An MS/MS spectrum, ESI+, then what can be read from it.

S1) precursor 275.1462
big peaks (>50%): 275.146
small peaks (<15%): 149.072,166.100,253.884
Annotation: The ion is C11H24NaO6+. Another ion of the same compound would help confirm this. It comes off at 103 s.

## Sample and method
Organism or sample type: Homo sapiens
Instrument: Q Exactive
Preparation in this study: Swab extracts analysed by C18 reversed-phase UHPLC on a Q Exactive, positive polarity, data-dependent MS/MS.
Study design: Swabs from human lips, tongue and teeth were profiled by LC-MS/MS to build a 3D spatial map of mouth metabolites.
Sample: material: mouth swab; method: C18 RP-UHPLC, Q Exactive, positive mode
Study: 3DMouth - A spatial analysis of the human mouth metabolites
Keywords: Human, Swab, Mouth, Teeth
Accession: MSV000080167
